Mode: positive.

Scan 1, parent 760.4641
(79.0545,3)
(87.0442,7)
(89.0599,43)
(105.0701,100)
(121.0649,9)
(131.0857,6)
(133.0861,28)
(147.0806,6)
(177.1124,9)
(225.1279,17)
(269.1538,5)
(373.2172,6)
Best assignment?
Low-mass fragments fit 133.0861 C6H13O3+, 131.0857 C10H11+, 121.0649 C8H9O+, 105.0701 C8H9+, 89.0599 C4H9O2+, 87.0442 C4H7O2+. Commonly read as 133.0861 (polyethylene glycol unit), 89.0599 (polyethylene glycol unit), though other structures fit. Formula: undetermined. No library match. Retention 743 s.

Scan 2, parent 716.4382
(79.0545,3)
(87.0443,6) "C4H7O2+"
(89.0599,41)
(105.0700,100) "C8H9+"
(121.0650,12) "C8H9O+"
(131.0857,6) "C10H11+"
(133.0861,28)
(147.0807,8) "C10H11O+"
(177.1124,8)
(225.1279,16) "C16H17O+"
(262.2530,5) "C18H32N+"
(263.2561,4)
(269.1536,6) "C18H21O2+"
(373.2170,5) "C26H29O2+"
(447.3475,4) "C28H47O4+"
Which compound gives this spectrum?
Best ion formula, uncertain: C40H62NO10+. Retention 744 s.

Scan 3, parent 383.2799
(79.0545,20) "C6H7+"
(81.0702,27) "C6H9+"
(83.0857,26) "C6H11+"
(91.0544,9) "C7H7+"
(93.0700,20) "C7H9+"
(95.0858,9) "C7H11+"
(97.1013,65) "C7H13+"
(107.0857,40) "C8H11+"
(109.1013,11) "C8H13+"
(119.0858,12) "C9H11+"
(121.0649,9) "C8H9O+"
(123.0806,100) "C8H11O+"
(125.0963,75) "C8H13O+"
(135.0806,27) "C9H11O+"
(153.0912,24) "C9H13O2+"
(165.0913,10) "C10H13O2+"
(171.1383,10) "C10H19O2+"
(217.1439,59) "C11H21O4+ (loss of C11H18O)"
(273.1852,18)
(291.1954,55)
(319.2267,9) "C20H31O3+ (loss of C2H8O2)"
(337.2372,15) "C20H33O4+ (loss of C2H6O)"
Best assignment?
Likely formula C22H38O5 ([M+H]+, ion C22H39O5+). Retention 745 s.

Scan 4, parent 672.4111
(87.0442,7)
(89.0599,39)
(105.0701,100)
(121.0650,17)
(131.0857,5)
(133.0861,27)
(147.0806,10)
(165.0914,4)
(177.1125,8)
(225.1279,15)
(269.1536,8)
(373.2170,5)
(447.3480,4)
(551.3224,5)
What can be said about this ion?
Ranked ion formulas (unconfirmed): C38H58NO9+ (score 0.59, explains 97%). If C38H58NO9+: fragment formulas: 551.3224 C30H47O9+, 447.3480 C28H47O4+, 269.1536 C18H21O2+, 225.1279 C16H17O+, 147.0806 C10H11O+, 131.0857 C10H11+, 121.0650 C8H9O+, 105.0701 C8H9+, 87.0442 C4H7O2+. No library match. Retention 745 s.

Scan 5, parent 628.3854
(87.0442,5) "C4H7O2+"
(89.0598,35)
(105.0700,100) "C8H9+"
(121.0649,17) "C8H9O+"
(131.0857,5) "C10H11+"
(133.0861,25)
(147.0806,6) "C10H11O+"
(165.0912,5) "C10H13O2+"
(177.1124,9)
(225.1278,13) "C16H17O+"
(269.1536,8) "C18H21O2+"
(313.1801,4)
(373.2160,4)
(403.2330,7) "C20H35O8+"
(447.3475,4)
(507.2963,10) "C28H43O8+ (loss of C8H11N)"
Which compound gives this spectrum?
Best ion formula, uncertain: C36H54NO8+. A better scan would help confirm this. Retention 748 s.

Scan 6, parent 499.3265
(79.0545,25) "C6H7+"
(81.0338,86) "C5H5O+"
(81.0701,100) "C6H9+"
(83.0858,19) "C6H11+"
(85.0286,43) "C4H5O2+"
(91.0544,22) "C7H7+"
(93.0700,34) "C7H9+"
(95.0856,85) "C7H11+"
(97.0285,37) "C5H5O2+"
(99.0442,33) "C5H7O2+"
(103.0391,57) "C4H7O3+"
(105.0700,21) "C8H9+"
(107.0857,22) "C8H11+"
(109.0285,57) "C6H5O2+"
(109.1013,36) "C8H13+"
(121.1013,21) "C9H13+"
(123.1169,19) "C9H15+"
(127.0391,65) "C6H7O3+"
(183.0655,26) "C9H11O4+"
(263.2375,22) "C18H31O+"
(337.2734,46) "C21H37O3+ (loss of C6H10O5)"
(407.2802,27) "C24H39O5+ (loss of C3H8O3)"
Which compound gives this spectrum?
Best ion formula, uncertain: C27H47O8+. Retention 750 s.

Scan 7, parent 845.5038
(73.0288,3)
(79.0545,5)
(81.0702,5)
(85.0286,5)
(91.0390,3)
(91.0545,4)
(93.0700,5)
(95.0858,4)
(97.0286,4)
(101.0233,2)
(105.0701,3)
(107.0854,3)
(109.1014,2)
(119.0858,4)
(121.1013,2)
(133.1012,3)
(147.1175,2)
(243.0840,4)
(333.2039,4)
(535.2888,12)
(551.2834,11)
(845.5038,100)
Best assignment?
Low-mass fragments fit 147.1175 C11H15+, 133.1012 C10H13+, 121.1013 C9H13+, 119.0858 C9H11+, 109.1014 C8H13+, 107.0854 C8H11+, 105.0701 C8H9+, 101.0233 C4H5O3+, 97.0286 C5H5O2+, 95.0858 C7H11+, 93.0700 C7H9+, 91.0545 C7H7+, 91.0390 C3H7O3+, 85.0286 C4H5O2+, 81.0702 C6H9+, 79.0545 C6H7+, 73.0288 C3H5O2+. Commonly read as 91.0545 (benzyl or tropylium), though other structures fit. Formula: undetermined. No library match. Retention 756 s.

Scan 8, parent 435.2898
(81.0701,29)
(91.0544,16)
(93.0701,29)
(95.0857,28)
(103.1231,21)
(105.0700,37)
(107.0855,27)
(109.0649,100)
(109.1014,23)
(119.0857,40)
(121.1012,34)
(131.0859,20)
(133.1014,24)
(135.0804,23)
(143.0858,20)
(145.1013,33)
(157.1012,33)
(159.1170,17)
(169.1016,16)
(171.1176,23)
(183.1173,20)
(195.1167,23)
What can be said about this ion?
Low-mass fragments fit 171.1176 C13H15+, 169.1016 C13H13+, 159.1170 C12H15+, 157.1012 C12H13+, 145.1013 C11H13+, 143.0858 C11H11+, 133.1014 C10H13+, 131.0859 C10H11+, 121.1012 C9H13+, 119.0857 C9H11+, 109.1014 C8H13+, 109.0649 C7H9O+, 107.0855 C8H11+, 105.0700 C8H9+, 103.1231 C5H15N2+, 95.0857 C7H11+, 93.0701 C7H9+, 91.0544 C7H7+, 81.0701 C6H9+. Commonly read as 91.0544 (benzyl or tropylium), though other structures fit. Formula: undetermined. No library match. Retention 764 s.

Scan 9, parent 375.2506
(79.0544,2) "C6H7+"
(81.0701,4) "C6H9+"
(91.0541,2) "C7H7+"
(93.0699,4) "C7H9+"
(95.0856,4) "C7H11+"
(105.0702,5) "C8H9+"
(107.0857,3) "C8H11+"
(109.0650,3) "C7H9O+"
(109.1011,2) "C8H13+"
(119.0859,4) "C9H11+"
(121.1013,5) "C9H13+"
(123.0805,2) "C8H11O+"
(131.0859,3) "C10H11+"
(133.1016,3) "C10H13+"
(135.0806,19) "C9H11O+"
(145.1016,3) "C11H13+"
(149.0960,2) "C10H13O+"
(157.1011,2) "C12H13+"
(159.1175,2) "C12H15+"
(177.1277,8) "C12H17O+ (loss of C9H19NaO3)"
(333.2034,4) "C18H30NaO4+ (loss of C3H6)"
(375.2508,100) "C21H36NaO4+ (precursor)"
Identity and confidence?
Best ion formula, uncertain: C21H36NaO4+. Another ion of the same compound would help confirm this. Retention 771 s.

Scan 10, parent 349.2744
(79.0545,8) "C6H7+"
(81.0702,11) "C6H9+"
(91.0544,6) "C7H7+"
(93.0701,9) "C7H9+"
(95.0857,10) "C7H11+"
(105.0701,8) "C8H9+"
(107.0857,7) "C8H11+"
(109.0650,14) "C7H9O+"
(109.1013,6) "C8H13+"
(119.0857,8) "C9H11+"
(121.1014,7) "C9H13+"
(123.0806,29) "C8H11O+"
(131.0858,4) "C10H11+"
(133.1014,5) "C10H13+"
(145.1015,6) "C11H13+"
(147.1171,4)
(159.1171,4) "C12H15+ (loss of C10H22O3)"
(179.1434,100) "C12H19O+ (loss of C10H18O2)"
(275.2005,4) "C18H27O2+ (loss of C4H10O)"
(293.2117,5) "C18H29O3+ (loss of C4H8)"
(331.2632,4)
(349.2746,83) "C22H37O3+ (precursor)"
What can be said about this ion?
[M+H]+ of C22H36O3; a weak lead is 12,15-Epoxy-13,14-dimethyleicosa-10,12,14-trienoic acid, CCCCCc1oc(C=CCCCCCCCCC(=O)O)c(C)c1C or something close to it. Retention 780 s.
Structure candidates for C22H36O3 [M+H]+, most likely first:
- 12,15-Epoxy-13,14-dimethyleicosa-10,12,14-trienoic acid, CCCCCc1oc(C=CCCCCCCCCC(=O)O)c(C)c1C, p=0.52
- none of these, p=0.48

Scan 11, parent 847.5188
(73.0287,4) "C3H5O2+"
(79.0545,4) "C6H7+"
(81.0336,2) "C5H5O+"
(81.0702,7) "C6H9+"
(85.0286,6) "C4H5O2+"
(91.0391,3) "C3H7O3+"
(91.0545,3) "C7H7+"
(93.0701,5) "C7H9+"
(95.0857,4) "C7H11+"
(97.0285,5) "C5H5O2+"
(101.0236,3) "C4H5O3+"
(105.0700,2) "C8H9+"
(107.0856,3) "C8H11+"
(109.1015,3) "C8H13+"
(119.0856,2) "C9H11+"
(121.1012,2) "C9H13+"
(127.0391,2) "C6H7O3+"
(243.0844,3) "C9H16NaO6+"
(351.2151,7) "C18H32NaO5+"
(519.2937,13)
(569.2942,11)
(847.5192,100) "C45H76NaO13+ (precursor)"
Annotation?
Likely formula C45H76O13 ([M+Na]+, ion C45H76NaO13+). Retention 782 s.

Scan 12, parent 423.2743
(79.0545,55) "C6H7+"
(81.0338,31) "C5H5O+"
(81.0701,100) "C6H9+"
(91.0543,50) "C7H7+"
(93.0700,89) "C7H9+"
(95.0856,84) "C7H11+"
(105.0700,56) "C8H9+"
(107.0857,59) "C8H11+"
(109.1013,46) "C8H13+"
(119.0857,58) "C9H11+"
(121.1013,63) "C9H13+"
(123.0806,34) "C8H11O+"
(131.0857,49) "C10H11+"
(133.1014,48) "C10H13+"
(135.1170,41) "C10H15+"
(145.1013,42) "C11H13+"
(147.1169,44) "C11H15+"
(159.1171,37) "C12H15+"
(179.1433,50) "C12H19O+"
(261.2212,32) "C18H29O+ (loss of C4H11NaO5)"
(331.2630,36) "C22H35O2+ (loss of H5NaO4)"
(369.2432,31)
What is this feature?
Best ion formula, uncertain: C22H40NaO6+. Another ion of the same compound would help confirm this. Retention 782 s.

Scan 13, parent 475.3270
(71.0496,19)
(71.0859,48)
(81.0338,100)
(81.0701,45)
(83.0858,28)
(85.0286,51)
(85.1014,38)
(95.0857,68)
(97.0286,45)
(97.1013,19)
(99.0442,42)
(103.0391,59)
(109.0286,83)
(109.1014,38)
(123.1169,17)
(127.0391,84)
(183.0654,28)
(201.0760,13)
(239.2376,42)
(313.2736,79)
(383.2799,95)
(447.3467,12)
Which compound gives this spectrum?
Losses from the precursor: C6H10O5 to 313.2736. Low-mass fragments fit 127.0391 C6H7O3+, 123.1169 C9H15+, 109.1014 C8H13+, 109.0286 C6H5O2+, 103.0391 C4H7O3+, 99.0442 C5H7O2+, 97.1013 C7H13+, 97.0286 C5H5O2+, 95.0857 C7H11+, 85.1014 C6H13+, 85.0286 C4H5O2+, 83.0858 C6H11+, 81.0701 C6H9+, 81.0338 C5H5O+, 71.0859 C5H11+, 71.0496 C4H7O+. Ranked ion formulas (unconfirmed): C26H43N4O4+ (score 0.08, explains 100%). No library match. Retention 784 s.

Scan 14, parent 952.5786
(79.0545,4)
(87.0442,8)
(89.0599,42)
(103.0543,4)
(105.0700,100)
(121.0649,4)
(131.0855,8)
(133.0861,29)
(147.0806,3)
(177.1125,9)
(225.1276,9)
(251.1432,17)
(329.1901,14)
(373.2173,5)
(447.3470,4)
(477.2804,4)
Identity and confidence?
Low-mass fragments fit 133.0861 C6H13O3+, 131.0855 C10H11+, 105.0700 C8H9+, 89.0599 C4H9O2+, 87.0442 C4H7O2+. Commonly read as 133.0861 (polyethylene glycol unit), 89.0599 (polyethylene glycol unit), though other structures fit. Formula: undetermined. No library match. Retention 786 s.

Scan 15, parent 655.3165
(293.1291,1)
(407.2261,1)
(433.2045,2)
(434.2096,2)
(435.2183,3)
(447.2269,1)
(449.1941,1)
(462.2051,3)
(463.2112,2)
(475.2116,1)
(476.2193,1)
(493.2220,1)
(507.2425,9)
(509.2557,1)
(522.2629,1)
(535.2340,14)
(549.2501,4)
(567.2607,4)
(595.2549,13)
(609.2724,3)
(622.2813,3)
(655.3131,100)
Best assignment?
Ranked ion formulas (unconfirmed): C40H44N2NaO5+ (score 0.17, explains 97%). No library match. Retention 788 s.

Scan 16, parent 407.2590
(81.0701,13) "C6H9+"
(91.0543,11) "C7H7+"
(93.0700,18) "C7H9+"
(95.0492,23) "C6H7O+"
(105.0700,24) "C8H9+"
(107.0856,14) "C8H11+"
(119.0857,20) "C9H11+"
(121.0651,9) "C8H9O+"
(121.1012,10) "C9H13+"
(123.0805,10) "C8H11O+"
(131.0857,13) "C10H11+"
(133.1012,11) "C10H13+"
(135.0805,9) "C9H11O+"
(143.0857,16) "C11H11+"
(145.1014,20) "C11H13+"
(151.0757,11) "C9H11O2+"
(157.1014,16) "C12H13+"
(159.1172,12) "C12H15+"
(169.1013,11) "C13H13+"
(171.1170,14) "C13H15+"
(199.1118,10) "C14H15O+"
(407.2587,100) "C27H35O3+ (precursor)"
What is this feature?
Best ion formula, uncertain: C27H35O3+. Retention 790 s.

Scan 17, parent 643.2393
(425.1633,3)
(439.1365,7)
(441.1933,21)
(453.1540,7) "C25H25O8+ (loss of C9H10N4O)"
(467.1719,15)
(468.1773,9) "C24H26N3O7+ (loss of C10H9NO2)"
(469.1880,9)
(481.1477,9)
(495.1651,13)
(496.1697,40) "C25H26N3O8+ (loss of C9H9NO)"
(555.2254,28) "C31H31N4O6+ (loss of C3H4O3)"
(583.2198,100) "C32H31N4O7+ (loss of C2H4O2)"
(584.2236,6)
(611.2100,4)
(615.2458,9) "C33H35N4O8+ (loss of CO)"
(643.2379,70) "C34H35N4O9+ (precursor)"
What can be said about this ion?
Best ion formula, uncertain: C34H35N4O9+. Retention 793 s.

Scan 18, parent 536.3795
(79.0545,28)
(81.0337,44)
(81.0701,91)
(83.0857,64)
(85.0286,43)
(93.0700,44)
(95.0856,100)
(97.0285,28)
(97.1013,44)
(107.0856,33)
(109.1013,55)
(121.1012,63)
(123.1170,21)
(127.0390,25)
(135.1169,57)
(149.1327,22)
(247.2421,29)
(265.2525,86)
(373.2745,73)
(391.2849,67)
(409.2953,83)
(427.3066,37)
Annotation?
Ranked ion formulas (unconfirmed): C27H54NO9+ (score 0.77, explains 100%). If right, neutral C27H50O9, [M+NH4]+. If C27H54NO9+: assigned ions: 427.3066 C24H43O6+, 409.2953 C24H41O5+, 391.2849 C24H39O4+, 373.2745 C24H37O3+, 265.2525 C18H33O+, 247.2421 C18H31+, 149.1327 C11H17+, 135.1169 C10H15+, 127.0390 C6H7O3+, 123.1170 C9H15+, 121.1012 C9H13+, 109.1013 C8H13+, 107.0856 C8H11+, 97.1013 C7H13+, 97.0285 C5H5O2+, 95.0856 C7H11+, 93.0700 C7H9+, 85.0286 C4H5O2+, 83.0857 C6H11+, 81.0701 C6H9+, 81.0337 C5H5O+, 79.0545 C6H7+. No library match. Retention 793 s.

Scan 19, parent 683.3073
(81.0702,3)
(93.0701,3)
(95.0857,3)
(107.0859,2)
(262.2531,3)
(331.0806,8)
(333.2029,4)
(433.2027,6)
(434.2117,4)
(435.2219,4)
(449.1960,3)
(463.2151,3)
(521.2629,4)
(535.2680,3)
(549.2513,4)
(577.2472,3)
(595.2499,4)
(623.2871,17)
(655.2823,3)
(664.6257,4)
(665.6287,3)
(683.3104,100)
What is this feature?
Losses from the precursor: C2H4O2 to 623.2871. Low-mass fragments fit 107.0859 C8H11+, 95.0857 C7H11+, 93.0701 C7H9+, 81.0702 C6H9+. Formula: undetermined. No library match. Retention 795 s.

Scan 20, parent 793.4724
(73.0287,3) "C3H5O2+"
(79.0545,3) "C6H7+"
(81.0337,3) "C5H5O+"
(81.0701,4) "C6H9+"
(85.0287,5) "C4H5O2+"
(91.0393,3) "C3H7O3+"
(91.0544,2) "C7H7+"
(93.0700,4) "C7H9+"
(95.0856,3) "C7H11+"
(97.0286,4) "C5H5O2+"
(101.0235,2) "C4H5O3+"
(105.0702,2) "C8H9+"
(107.0855,2) "C8H11+"
(109.1012,2) "C8H13+"
(119.0859,2) "C9H11+"
(121.1011,3) "C9H13+"
(127.0392,2) "C6H7O3+"
(243.0840,2) "C9H16NaO6+"
(297.1670,8) "C14H26NaO5+"
(515.2466,14) "C23H40NaO11+"
(519.2930,13) "C27H44NaO8+"
(793.4724,100) "C41H70NaO13+ (precursor)"
What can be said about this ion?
Best ion formula, uncertain: C41H70NaO13+. Retention 796 s.

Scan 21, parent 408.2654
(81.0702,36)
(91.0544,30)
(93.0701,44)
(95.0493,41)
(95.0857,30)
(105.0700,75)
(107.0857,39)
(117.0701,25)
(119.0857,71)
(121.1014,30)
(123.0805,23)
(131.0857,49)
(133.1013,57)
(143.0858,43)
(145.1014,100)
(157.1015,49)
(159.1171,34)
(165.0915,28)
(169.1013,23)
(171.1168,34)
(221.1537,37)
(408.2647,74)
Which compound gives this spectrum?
Ranked ion formulas (unconfirmed): C25H34N3O2+ (score 0.68, explains 100%). If right, neutral C25H33N3O2, [M+H]+. If C25H34N3O2+: fragment formulas: 221.1537 C14H21O2+, 171.1168 C13H15+, 169.1013 C13H13+, 165.0915 C10H13O2+, 159.1171 C12H15+, 157.1015 C12H13+, 145.1014 C11H13+, 143.0858 C11H11+, 133.1013 C10H13+, 131.0857 C10H11+, 123.0805 C8H11O+, 121.1014 C9H13+, 119.0857 C9H11+, 117.0701 C9H9+, 107.0857 C8H11+, 105.0700 C8H9+, 95.0857 C7H11+, 95.0493 C6H7O+, 93.0701 C7H9+, 91.0544 C7H7+, 81.0702 C6H9+. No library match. Retention 797 s.

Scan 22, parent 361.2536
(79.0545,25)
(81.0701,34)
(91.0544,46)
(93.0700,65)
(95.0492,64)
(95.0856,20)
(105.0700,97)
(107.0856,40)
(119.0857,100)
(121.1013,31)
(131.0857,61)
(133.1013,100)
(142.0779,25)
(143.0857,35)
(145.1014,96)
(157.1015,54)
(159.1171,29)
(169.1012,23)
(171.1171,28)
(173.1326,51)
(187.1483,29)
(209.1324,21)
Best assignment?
Ranked ion formulas (unconfirmed): C26H33O+ (score 0.65, explains 100%). If C26H33O+: peaks explained: 209.1324 C16H17+, 187.1483 C14H19+, 173.1326 C13H17+, 171.1171 C13H15+, 169.1012 C13H13+, 159.1171 C12H15+, 157.1015 C12H13+, 145.1014 C11H13+, 143.0857 C11H11+, 133.1013 C10H13+, 131.0857 C10H11+, 121.1013 C9H13+, 119.0857 C9H11+, 107.0856 C8H11+, 105.0700 C8H9+, 95.0856 C7H11+, 95.0492 C6H7O+, 93.0700 C7H9+, 91.0544 C7H7+, 81.0701 C6H9+, 79.0545 C6H7+. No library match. Retention 800 s.

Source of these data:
Source given for the study: Solanum lycopersicum
Mass spectrometer: Q Exactive
Sample: extract: methanol-water (1:1); material: soil; method: Scherzo column, positive ESI, Q Exactive
Study: Tomato Endophyte Positive Mode
Accession: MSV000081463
